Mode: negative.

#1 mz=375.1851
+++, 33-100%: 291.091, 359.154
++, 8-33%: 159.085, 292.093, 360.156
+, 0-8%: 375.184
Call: Formula candidates: C18H31O6S-, score 0.34. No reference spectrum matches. CE 27.5.

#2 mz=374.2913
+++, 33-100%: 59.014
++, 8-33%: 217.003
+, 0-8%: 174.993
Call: Small ions: 59.014 C2H3O2-. Formula candidates: C20H40NO5-, score 0.62. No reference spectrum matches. CE 27.5.

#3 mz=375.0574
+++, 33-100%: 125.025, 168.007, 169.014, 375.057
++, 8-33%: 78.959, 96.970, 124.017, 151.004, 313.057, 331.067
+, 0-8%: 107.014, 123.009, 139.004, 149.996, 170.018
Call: Precursor loses CO2 to 331.067. Ion C14H15O12-, likely [M-H]- of C14H16O12; structure open. CE 27.5.

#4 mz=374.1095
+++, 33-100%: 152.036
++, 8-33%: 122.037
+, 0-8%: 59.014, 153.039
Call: Ion C15H20NO10-, likely [M+CH3COO]- of C13H17NO8; structure open. Likely class: Organooxygen compounds. CE 27.5.
Possible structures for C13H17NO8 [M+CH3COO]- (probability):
- 13% Cc1ccc(OC2OC(CO)C(O)C(O)C2O)c([N+](=O)[O-])c1
- 87% something else

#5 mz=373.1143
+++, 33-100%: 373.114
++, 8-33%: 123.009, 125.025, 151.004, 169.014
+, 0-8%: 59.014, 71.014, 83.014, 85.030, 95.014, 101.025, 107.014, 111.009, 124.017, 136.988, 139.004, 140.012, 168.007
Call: [M-H]- of C16H22O10; a weak lead is CC(C)OC1OC(COC(=O)c2cc(O)c(O)c(O)c2)C(O)C(O)C1O or something close to it. Likely class: Benzene and substituted derivatives. CE 27.5.
Possible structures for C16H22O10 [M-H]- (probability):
- 15% CC(C)OC1OC(COC(=O)c2cc(O)c(O)c(O)c2)C(O)C(O)C1O
- 4% CCCOC1OC(COC(=O)c2cc(O)c(O)c(O)c2)C(O)C(O)C1O (in silico)
- 81% something else

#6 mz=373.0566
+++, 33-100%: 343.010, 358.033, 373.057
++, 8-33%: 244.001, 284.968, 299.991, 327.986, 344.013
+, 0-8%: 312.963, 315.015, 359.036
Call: [M-H]- of C18H14O9; a weak lead is COc1cc2c(=O)oc3c(OC)c(OC)c(O)c4c(=O)oc(c1OC)c2c34 or something close to it. CE 27.5.
Possible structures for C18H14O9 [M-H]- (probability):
- 7% COc1cc2c(=O)oc3c(OC)c(OC)c(O)c4c(=O)oc(c1OC)c2c34
- 3% COc1c(OC)c2oc(=O)c3cc(O)c(OC)c4oc(=O)c(c1OC)c2c43 (in silico)
- 90% something else

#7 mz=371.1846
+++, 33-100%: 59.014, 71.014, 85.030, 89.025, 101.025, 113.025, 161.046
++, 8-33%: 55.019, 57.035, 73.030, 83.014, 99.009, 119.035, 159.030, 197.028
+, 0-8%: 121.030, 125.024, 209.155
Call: Small ions: 161.046 C6H9O5-, 113.025 C5H5O3-, 101.025 C4H5O3-, 89.025 C3H5O3-, 85.030 C4H5O2-, 73.030 C3H5O2-, 71.014 C3H3O2-, 59.014 C2H3O2-. Possible markers: 161.046 (hexose fragment), 113.025 (hexuronic acid or hexose fragment), 89.025 (lactate). Formula candidates: C15H32O8P-, score 0.31. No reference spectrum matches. CE 27.5.

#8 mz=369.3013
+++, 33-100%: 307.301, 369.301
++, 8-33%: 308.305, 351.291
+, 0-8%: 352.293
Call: Precursor loses H2O to 351.291. [M-H]- of C22H42O4; probably Docosanedioate, O=C(O)CCCCCCCCCCCCCCCCCCCCC(=O)O or a near isomer. Likely class: Fatty Acyls. CE 27.5.
Possible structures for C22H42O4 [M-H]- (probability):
- 74% Docosanedioate, O=C(O)CCCCCCCCCCCCCCCCCCCCC(=O)O
- 26% something else

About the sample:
Study organism: Punica granatum
Acquired on: Q Exactive
Project: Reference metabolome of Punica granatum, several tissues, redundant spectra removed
